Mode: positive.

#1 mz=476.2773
mz: 476.2737, int: 45 "C21H44NNaO7P+ (precursor)"
mz: 433.6636, int: 8
mz: 433.2322, int: 100 "C19H39NaO7P+ loss of C2H5N"
mz: 415.2207, int: 46 "C19H37NaO6P+ loss of C2H7NO"
mz: 313.2592, int: 9
mz: 253.7958, int: 2
mz: 121.0529, int: 15 "C7H7NO+•"
mz: 120.9662, int: 5
mz: 57.0689, int: 21 "C4H9+"
Result: A weak lead: LPE 16:0, C21H44NO7P, [M+Na]+. Confidence 0.56. RT 28.1 min.

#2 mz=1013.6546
mz: 1013.6531, int: 100 "C48H100N2NaO14P2+ (precursor)"
mz: 519.3254, int: 2
mz: 518.3214, int: 33
mz: 459.2468, int: 3
mz: 104.1069, int: 18 "C5H14NO+"
mz: 86.0981, int: 1
Result: Composition C48H100N2NaO14P2+; not identified further. A better scan would help confirm this. Confidence 0.97. RT 28.2 min.

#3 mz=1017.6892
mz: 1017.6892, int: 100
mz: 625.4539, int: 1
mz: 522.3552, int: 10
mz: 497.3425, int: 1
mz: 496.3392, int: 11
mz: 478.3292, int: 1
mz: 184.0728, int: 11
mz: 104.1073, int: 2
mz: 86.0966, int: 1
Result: Low-mass fragments fit 104.1073 C5H14NO+, 86.0966 C5H12N+. Often a marker: 104.1073 (choline); isomers are possible. No formula scored well. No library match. RT 28.2 min.

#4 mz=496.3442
mz: 496.3402, int: 72 "C24H51NO7P+ (precursor)"
mz: 478.3293, int: 13 "C24H49NO6P+ loss of H2O"
mz: 313.2730, int: 2
mz: 258.1095, int: 2
mz: 185.0760, int: 1
mz: 184.0734, int: 100 "C5H15NO4P+"
mz: 124.9997, int: 2
mz: 104.1075, int: 94 "C5H14NO+"
mz: 86.0967, int: 7 "C5H12N+"
mz: 60.0812, int: 2
Result: Tentative composition C24H51NO7P+. Class: Glycerophospholipids. Confidence 0.87. RT 28.3 min.

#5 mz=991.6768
mz: 991.6715, int: 100 "C48H101N2O14P2+ (precursor)"
mz: 599.4402, int: 2 "C29H64N2O8P+"
mz: 510.3542, int: 1
mz: 497.3380, int: 1
mz: 496.3391, int: 27
mz: 478.3268, int: 2 "C24H49NO6P+"
mz: 184.0723, int: 3 "C5H15NO4P+"
mz: 104.1071, int: 6 "C5H14NO+"
Result: Tentative composition C48H101N2O14P2+. Class: Glycerophospholipids. Confidence 0.82. RT 28.3 min.

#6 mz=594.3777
mz: 594.3764, int: 53 "C29H57NO9P+ (precursor)"
mz: 535.2720, int: 7
mz: 185.0761, int: 1
mz: 184.0726, int: 100 "C5H15NO4P+"
mz: 105.1087, int: 1
mz: 104.1069, int: 10 "C5H14NO+"
mz: 86.0962, int: 5 "C5H12N+"
Result: A weak lead: PC 21:1;O, C29H56NO9P, [M+H]+. Confidence 0.54. RT 28.4 min.

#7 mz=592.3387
mz: 592.3367, int: 68 "C30H52NNaO7P+ (precursor)"
mz: 534.2678, int: 5
mz: 533.2629, int: 83 "C27H43NaO7P+ loss of C3H9N"
mz: 489.2365, int: 1
mz: 146.9817, int: 4
mz: 104.1071, int: 100 "C5H14NO+"
mz: 86.0965, int: 12 "C5H12N+"
mz: 60.0808, int: 1
Result: A weak lead: LPC 22:5, C30H52NO7P, [M+Na]+. Confidence 0.57. RT 28.5 min.

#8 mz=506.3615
mz: 506.3588, int: 59 "C26H53NO6P+ (precursor)"
mz: 339.2483, int: 1
mz: 184.0735, int: 7 "C5H15NO4P+"
mz: 164.0183, int: 1
mz: 133.1003, int: 1
mz: 104.1071, int: 100 "C5H14NO+"
mz: 95.0860, int: 1
mz: 86.0962, int: 2
mz: 81.0703, int: 3
mz: 60.0814, int: 1
Result: Probably LPC O-18:2, C26H52NO6P, as [M+H]+. Confidence 0.77. RT 28.5 min.

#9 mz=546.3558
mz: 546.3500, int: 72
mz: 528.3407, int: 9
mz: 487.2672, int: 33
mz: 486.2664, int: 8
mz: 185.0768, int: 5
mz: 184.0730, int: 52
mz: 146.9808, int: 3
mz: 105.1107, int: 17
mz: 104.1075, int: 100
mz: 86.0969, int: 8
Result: Low-mass fragments fit 104.1075 C5H14NO+, 86.0969 C5H12N+. Often a marker: 104.1075 (choline); isomers are possible. No formula scored well. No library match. RT 28.5 min.

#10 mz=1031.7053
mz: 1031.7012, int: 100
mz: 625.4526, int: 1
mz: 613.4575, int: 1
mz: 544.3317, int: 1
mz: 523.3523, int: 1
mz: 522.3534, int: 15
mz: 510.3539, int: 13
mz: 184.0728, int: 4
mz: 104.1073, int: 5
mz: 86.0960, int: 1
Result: Low-mass fragments fit 104.1073 C5H14NO+, 86.0960 C5H12N+. Often a marker: 104.1073 (choline); isomers are possible. No formula scored well. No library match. RT 28.6 min.

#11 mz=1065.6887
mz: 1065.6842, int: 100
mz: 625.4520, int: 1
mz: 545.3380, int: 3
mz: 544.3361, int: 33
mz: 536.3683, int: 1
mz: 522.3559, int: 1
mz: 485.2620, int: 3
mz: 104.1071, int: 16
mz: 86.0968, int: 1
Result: Composition C52H104N2NaO14P2+; not identified further. RT 28.8 min.

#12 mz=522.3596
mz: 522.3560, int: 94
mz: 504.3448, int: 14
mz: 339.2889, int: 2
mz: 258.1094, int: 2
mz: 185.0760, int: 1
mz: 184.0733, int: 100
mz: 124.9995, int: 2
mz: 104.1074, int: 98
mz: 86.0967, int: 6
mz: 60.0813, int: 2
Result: Low-mass fragments fit 104.1074 C5H14NO+, 86.0967 C5H12N+. Often a marker: 104.1074 (choline); isomers are possible. No formula scored well. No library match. RT 28.8 min.

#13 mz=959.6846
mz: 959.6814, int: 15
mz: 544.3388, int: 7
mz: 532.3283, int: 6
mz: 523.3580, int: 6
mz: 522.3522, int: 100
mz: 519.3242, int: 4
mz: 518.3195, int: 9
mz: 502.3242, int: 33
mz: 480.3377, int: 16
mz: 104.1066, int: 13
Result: Composition C48H101N2O12P2+; not identified further. This ion alone may not settle the call. Some main peaks are unassigned, so the spectrum may be mixed. RT 28.8 min.

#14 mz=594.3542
mz: 594.3524, int: 78 "C30H54NNaO7P+ (precursor)"
mz: 536.2806, int: 6
mz: 535.2786, int: 68 "C27H45NaO7P+ loss of C3H9N"
mz: 146.9811, int: 4 "C2H5NaO4P+"
mz: 105.1105, int: 2
mz: 104.1070, int: 100 "C5H14NO+"
mz: 86.0963, int: 9 "C5H12N+"
mz: 60.0810, int: 1
Result: A weak lead: LPC 22:4, C30H54NO7P, [M+Na]+. Confidence 0.62. RT 28.9 min.

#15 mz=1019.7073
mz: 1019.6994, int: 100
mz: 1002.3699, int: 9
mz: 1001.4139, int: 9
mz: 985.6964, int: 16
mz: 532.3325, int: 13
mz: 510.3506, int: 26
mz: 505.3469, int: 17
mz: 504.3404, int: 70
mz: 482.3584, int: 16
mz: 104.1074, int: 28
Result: Low-mass fragments fit 104.1074 C5H14NO+. Often a marker: 104.1074 (choline); isomers are possible. No formula scored well. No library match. RT 29.0 min.

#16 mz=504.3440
mz: 504.3422, int: 52 "C24H52NNaO6P+ (precursor)"
mz: 446.2710, int: 5
mz: 445.2689, int: 100 "C21H43NaO6P+ loss of C3H9N"
mz: 146.9811, int: 1
mz: 105.1103, int: 1
mz: 104.1072, int: 70 "C5H14NO+"
mz: 86.0966, int: 11 "C5H12N+"
Result: A weak lead: LPC O-16:0, C24H52NO6P, [M+Na]+. Confidence 0.64. RT 29.0 min.

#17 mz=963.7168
mz: 963.7107, int: 100 "C48H105N2O12P2+ (precursor)"
mz: 585.4595, int: 5 "C29H66N2O7P+"
mz: 571.3533, int: 11
mz: 570.3526, int: 8
mz: 504.3449, int: 5
mz: 482.3590, int: 59
mz: 464.3077, int: 3
mz: 327.3004, int: 3 "C19H39N2O2+"
mz: 104.1062, int: 22 "C5H14NO+"
mz: 86.0962, int: 3 "C5H12N+"
Result: Tentative composition C48H105N2O12P2+. A better scan would help confirm this. Confidence 0.88. RT 29.0 min.

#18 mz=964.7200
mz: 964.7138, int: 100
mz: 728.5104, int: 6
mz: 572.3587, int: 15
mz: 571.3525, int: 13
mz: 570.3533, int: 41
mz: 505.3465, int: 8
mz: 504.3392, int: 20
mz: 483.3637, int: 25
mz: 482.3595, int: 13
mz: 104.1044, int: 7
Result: Tentative composition C48H105N2O12P2+. The selected precursor is its M+1 isotope peak. Confidence 0.83. RT 29.0 min.

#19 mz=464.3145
mz: 464.3147, int: 71 "C23H47NO6P+ (precursor)"
mz: 446.3014, int: 38 "C23H45NO5P+ loss of H2O"
mz: 390.2777, int: 16 "C20H41NO4P+ loss of C3H6O2"
mz: 310.3105, int: 51 "C20H40NO+"
mz: 292.2984, int: 91 "C20H38N+"
mz: 279.2321, int: 11 "C18H31O2+"
mz: 83.0856, int: 10 "C6H11+"
mz: 81.0698, int: 12 "C6H9+"
mz: 69.0699, int: 8 "C5H9+"
mz: 44.0500, int: 100 "C2H6N+"
Result: Probably LPE O-18:2, C23H46NO6P, as [M+H]+. Confidence 0.78. RT 29.1 min.

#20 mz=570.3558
mz: 570.3519, int: 86 "C28H54NNaO7P+ (precursor)"
mz: 512.2797, int: 6
mz: 511.2787, int: 78 "C25H45NaO7P+ loss of C3H9N"
mz: 304.1542, int: 2
mz: 184.0717, int: 6
mz: 146.9802, int: 7
mz: 105.1104, int: 2
mz: 104.1066, int: 100 "C5H14NO+"
mz: 86.0956, int: 15 "C5H12N+"
mz: 86.0597, int: 9 "C4H8NO+"
Result: A weak lead: LPC 20:2, C28H54NO7P, [M+Na]+. Confidence 0.54. RT 29.1 min.

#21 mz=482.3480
mz: 342.3073, int: 3
mz: 341.3043, int: 40 "C21H41O3+"
mz: 184.0724, int: 8
mz: 124.9998, int: 2
mz: 104.1071, int: 100
mz: 86.0965, int: 7
mz: 71.0854, int: 2
mz: 60.0809, int: 2
mz: 57.0699, int: 3
mz: 44.0503, int: 2
Result: Tentative composition C27H48NO6+. This spectrum alone may not be enough to confirm it. Confidence 0.69. RT 29.1 min.

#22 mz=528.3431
mz: 528.3424, int: 65 "C26H52NNaO6P+ (precursor)"
mz: 469.2670, int: 90 "C23H43NaO6P+ loss of C3H9N"
mz: 281.2463, int: 18
mz: 195.1352, int: 13 "C10H20NaO2+"
mz: 187.0791, int: 17
mz: 186.0764, int: 59
mz: 185.0755, int: 37
mz: 184.0732, int: 63
mz: 104.1067, int: 100 "C5H14NO+"
mz: 86.0959, int: 23 "C5H12N+"
Result: A weak lead: LPC O-18:2, C26H52NO6P, [M+Na]+. Confidence 0.64. RT 29.2 min.

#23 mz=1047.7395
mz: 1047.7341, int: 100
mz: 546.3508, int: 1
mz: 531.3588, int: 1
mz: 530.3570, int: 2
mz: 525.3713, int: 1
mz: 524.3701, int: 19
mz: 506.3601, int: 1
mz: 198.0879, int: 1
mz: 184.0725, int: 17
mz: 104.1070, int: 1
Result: Tentative composition C52H109N2O14P2+. RT 29.3 min.

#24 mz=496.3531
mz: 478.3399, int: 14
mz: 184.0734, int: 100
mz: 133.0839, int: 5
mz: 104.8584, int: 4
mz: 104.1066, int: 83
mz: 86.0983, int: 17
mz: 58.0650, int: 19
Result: Losses from the precursor: H2O to 478.3399. Low-mass fragments fit 104.1066 C5H14NO+, 58.0650 C3H8N+. Often a marker: 104.1066 (choline); isomers are possible. No formula scored well. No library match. RT 29.5 min.

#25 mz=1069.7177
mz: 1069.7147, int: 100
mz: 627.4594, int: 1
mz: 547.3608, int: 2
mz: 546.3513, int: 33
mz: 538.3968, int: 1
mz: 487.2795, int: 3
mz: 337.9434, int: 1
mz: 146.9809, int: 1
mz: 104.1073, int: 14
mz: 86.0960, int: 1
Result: Composition C52H108N2NaO14P2+; not identified further. RT 29.5 min.

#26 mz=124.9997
mz: 125.0013, int: 5
mz: 98.9838, int: 100 "H4O4P+ loss of C2H2"
mz: 80.9730, int: 43 "H2O3P+ loss of C2H4O"
mz: 62.9613, int: 2
mz: 45.0339, int: 50 "C2H5O+ loss of HPO3"
mz: 41.0383, int: 6
Result: Likely formula C2H5O4P ([M+H]+, ion C2H6O4P+). Confidence 0.74. RT 29.6 min.
Ranked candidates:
O=P1(O)OCCO1 as [M+H]+: 22%
2-Hydroxyethyl phosphate, O=P(O)(O)OCCO as [M+H-H2O]+: 8%
other: 70%

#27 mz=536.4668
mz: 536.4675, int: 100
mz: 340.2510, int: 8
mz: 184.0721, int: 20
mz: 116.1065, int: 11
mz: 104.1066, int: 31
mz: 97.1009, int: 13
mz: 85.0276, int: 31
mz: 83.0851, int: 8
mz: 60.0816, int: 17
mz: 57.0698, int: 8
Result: Low-mass fragments fit 104.1066 C5H14NO+, 97.1009 C7H13+, 85.0276 C4H5O2+, 83.0851 C6H11+, 60.0816 C3H10N+, 57.0698 C4H9+. Often a marker: 104.1066 (choline), 85.0276 (the acylcarnitine marker); isomers are possible. No formula scored well. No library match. RT 29.6 min.

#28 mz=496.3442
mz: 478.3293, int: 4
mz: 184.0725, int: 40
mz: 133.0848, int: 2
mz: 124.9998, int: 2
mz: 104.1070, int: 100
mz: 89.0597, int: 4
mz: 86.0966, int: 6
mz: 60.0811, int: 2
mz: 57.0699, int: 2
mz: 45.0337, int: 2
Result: Low-mass fragments fit 104.1070 C5H14NO+, 86.0966 C5H12N+. Often a marker: 104.1070 (choline); isomers are possible. Ranked ion formulas (unconfirmed): C31H46NO4+ (score 0.30, explains 92%). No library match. RT 29.6 min.

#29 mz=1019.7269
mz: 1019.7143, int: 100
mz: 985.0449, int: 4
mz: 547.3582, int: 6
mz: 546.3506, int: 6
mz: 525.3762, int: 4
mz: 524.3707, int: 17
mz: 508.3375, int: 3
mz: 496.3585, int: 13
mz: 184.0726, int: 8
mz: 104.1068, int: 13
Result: Low-mass fragments fit 104.1068 C5H14NO+. Often a marker: 104.1068 (choline); isomers are possible. No formula scored well. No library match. RT 29.7 min.

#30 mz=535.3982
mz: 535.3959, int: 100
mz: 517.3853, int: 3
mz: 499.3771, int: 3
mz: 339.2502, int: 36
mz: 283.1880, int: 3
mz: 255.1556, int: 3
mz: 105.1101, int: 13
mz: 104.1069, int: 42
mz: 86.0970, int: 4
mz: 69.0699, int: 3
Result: Low-mass fragments fit 104.1069 C5H14NO+, 86.0970 C5H12N+, 69.0699 C5H9+. Often a marker: 104.1069 (choline); isomers are possible. No formula scored well. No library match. RT 29.8 min.

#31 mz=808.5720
mz: 808.5696, int: 100 "C42H83NO11P+ (precursor)"
mz: 791.5632, int: 2
mz: 790.5579, int: 16 "C42H81NO10P+ loss of H2O"
mz: 772.5464, int: 6 "C42H79NO9P+ loss of 2 H2O"
mz: 754.5363, int: 1
mz: 690.4706, int: 7 "C36H69NO9P+"
mz: 651.4424, int: 1
mz: 650.4381, int: 10 "C33H65NO9P+"
mz: 184.0728, int: 62 "C5H15NO4P+"
mz: 86.0965, int: 1
Result: Likely formula C42H82NO11P ([M+H]+, ion C42H83NO11P+). Class: Glycerophospholipids. Confidence 0.76. RT 29.9 min.
Ranked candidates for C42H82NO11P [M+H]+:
CCCCCCCCCCCCCCCC(=O)OCC(COP(=O)([O-])OCC[N+](C)(C)C)OC(=O)CCCCCCCC1OOC(CCCCCCCC)O1: 44%
other: 56%

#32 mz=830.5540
mz: 830.5517, int: 100 "C42H82NNaO11P+ (precursor)"
mz: 812.5381, int: 1 "C42H80NNaO10P+ loss of H2O"
mz: 772.4840, int: 1
mz: 771.4768, int: 13 "C39H73NaO11P+ loss of C3H9N"
mz: 647.4850, int: 6
mz: 184.0733, int: 3
mz: 86.0962, int: 2 "C5H12N+"
Result: Likely formula C42H82NO11P ([M+Na]+, ion C42H82NNaO11P+). Class: Glycerophospholipids. This ion alone may not settle the call. Confidence 0.71. RT 29.9 min.

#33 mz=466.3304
mz: 466.3285, int: 56 "C23H49NO6P+ (precursor)"
mz: 449.3211, int: 3
mz: 448.3174, int: 33 "C23H47NO5P+ loss of H2O"
mz: 392.2906, int: 11 "C20H43NO4P+ loss of C3H6O2"
mz: 313.3278, int: 3
mz: 312.3249, int: 53 "C20H42NO+"
mz: 295.3189, int: 5
mz: 294.3142, int: 100 "C20H40N+"
mz: 155.0091, int: 8 "C3H8O5P+"
mz: 44.0500, int: 85 "C2H6N+"
Result: Probably LPE O-18:1, C23H48NO6P, as [M+H]+. Confidence 0.84. RT 29.9 min.

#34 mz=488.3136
mz: 446.2695, int: 6
mz: 445.2675, int: 100 "C21H43NaO6P+ loss of C2H5N"
mz: 303.2291, int: 8
mz: 293.2065, int: 13 "C16H30NaO3+"
mz: 265.1764, int: 18 "C14H26NaO3+"
mz: 247.1665, int: 8
mz: 239.1607, int: 7 "C12H24NaO3+"
mz: 209.1127, int: 23
mz: 184.0723, int: 7
mz: 176.9921, int: 8 "C3H7NaO5P+"
Result: Tentative composition C23H48NNaO6P+. This ion alone may not settle the call. Confidence 0.51. RT 29.9 min.

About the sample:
Organism: Homo sapiens
MS platform: 6545 Q-TOF LC/MS
Study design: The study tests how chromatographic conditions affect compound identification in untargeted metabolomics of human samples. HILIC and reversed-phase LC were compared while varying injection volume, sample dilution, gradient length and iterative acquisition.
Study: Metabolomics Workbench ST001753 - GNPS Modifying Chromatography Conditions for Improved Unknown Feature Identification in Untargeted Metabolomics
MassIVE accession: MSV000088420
